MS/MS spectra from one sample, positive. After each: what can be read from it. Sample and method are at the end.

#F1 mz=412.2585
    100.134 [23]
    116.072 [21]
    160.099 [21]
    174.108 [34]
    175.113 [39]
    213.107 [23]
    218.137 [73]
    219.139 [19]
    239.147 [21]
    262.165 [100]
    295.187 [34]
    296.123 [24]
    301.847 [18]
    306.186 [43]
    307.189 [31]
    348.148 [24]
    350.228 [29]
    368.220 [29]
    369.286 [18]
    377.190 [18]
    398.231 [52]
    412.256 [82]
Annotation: Fragments with one fitting formula: 116.072 C5H10NO2+. RT 2.4 min.

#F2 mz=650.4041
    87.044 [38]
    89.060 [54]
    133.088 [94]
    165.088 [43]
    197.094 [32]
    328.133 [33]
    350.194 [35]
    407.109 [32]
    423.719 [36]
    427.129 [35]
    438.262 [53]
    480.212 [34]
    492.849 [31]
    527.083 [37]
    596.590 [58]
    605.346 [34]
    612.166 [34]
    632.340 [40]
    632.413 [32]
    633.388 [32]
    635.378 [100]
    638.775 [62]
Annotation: Losses from the precursor: C2H7N to 605.346. Fragments with one fitting formula: 89.060 C4H9O2+, 87.044 C4H7O2+. RT 3.0 min.

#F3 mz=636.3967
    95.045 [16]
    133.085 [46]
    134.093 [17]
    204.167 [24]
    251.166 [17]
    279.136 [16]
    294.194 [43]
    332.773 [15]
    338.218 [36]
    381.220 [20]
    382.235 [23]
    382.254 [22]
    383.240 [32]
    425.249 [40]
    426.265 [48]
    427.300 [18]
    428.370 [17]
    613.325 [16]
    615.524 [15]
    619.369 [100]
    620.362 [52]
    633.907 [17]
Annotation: Losses from the precursor: NH3 to 619.369. Tentative formulas, best first: C37H54N3O6+ (88% of fragment height). RT 3.1 min.

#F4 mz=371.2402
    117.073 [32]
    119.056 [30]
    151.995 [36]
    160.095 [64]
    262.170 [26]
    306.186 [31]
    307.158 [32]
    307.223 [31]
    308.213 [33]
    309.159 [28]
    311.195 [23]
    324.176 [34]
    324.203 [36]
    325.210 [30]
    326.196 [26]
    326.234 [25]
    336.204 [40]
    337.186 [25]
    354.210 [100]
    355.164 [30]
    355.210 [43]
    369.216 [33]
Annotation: Best ion formula, uncertain: C15H35N2O8+. This ion alone may not settle the call. Estimated probability 0.56. RT 2.2 min.
Annotated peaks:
  160.095 C7H14NO3+
  307.223 C14H31N2O5+
  324.203 C14H30NO7+
  336.204 C15H30NO7+
  354.210 C15H32NO8+
  355.210 C14H31N2O8+

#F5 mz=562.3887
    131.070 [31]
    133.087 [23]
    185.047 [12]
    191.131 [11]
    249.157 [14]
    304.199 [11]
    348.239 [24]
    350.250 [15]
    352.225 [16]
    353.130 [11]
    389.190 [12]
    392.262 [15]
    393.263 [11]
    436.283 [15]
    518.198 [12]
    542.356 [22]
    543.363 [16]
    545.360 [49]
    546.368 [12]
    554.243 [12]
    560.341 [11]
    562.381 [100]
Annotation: Losses from the precursor: NH3 to 545.360. Tentative formulas, best first: C28H56N3O6S+ (87% of fragment height). RT 3.3 min.

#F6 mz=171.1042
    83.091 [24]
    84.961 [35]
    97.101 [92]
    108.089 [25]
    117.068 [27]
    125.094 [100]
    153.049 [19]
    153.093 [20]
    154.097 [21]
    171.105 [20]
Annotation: Losses from the precursor: H2O to 153.093. RT 3.1 min.

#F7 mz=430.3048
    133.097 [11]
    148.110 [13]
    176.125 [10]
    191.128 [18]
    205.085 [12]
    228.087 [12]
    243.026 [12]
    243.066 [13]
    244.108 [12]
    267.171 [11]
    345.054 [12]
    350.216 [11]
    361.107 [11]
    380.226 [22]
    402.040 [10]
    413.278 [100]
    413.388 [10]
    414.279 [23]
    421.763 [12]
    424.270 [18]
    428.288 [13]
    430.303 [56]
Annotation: Losses from the precursor: NH3 to 413.278. Tentative formulas, best first: C25H40N3O3+ (55% of fragment height). RT 3.1 min.

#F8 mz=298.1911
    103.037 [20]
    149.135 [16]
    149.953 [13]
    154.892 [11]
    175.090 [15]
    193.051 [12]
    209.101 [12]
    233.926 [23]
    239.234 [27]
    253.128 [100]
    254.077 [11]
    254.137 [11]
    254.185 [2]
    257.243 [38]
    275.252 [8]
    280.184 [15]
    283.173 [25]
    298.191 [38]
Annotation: Best ion formula, uncertain: C18H24N3O+. Much of the strong signal is not assigned to this ion. RT 1.8 min.

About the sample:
Sample origin: Homo sapiens
Instrument: maXis
Preparation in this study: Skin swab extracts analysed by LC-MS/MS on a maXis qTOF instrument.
Sample: material: skin swab extract
Study: skin swabs
Keywords: skin swabs, lesions
Repository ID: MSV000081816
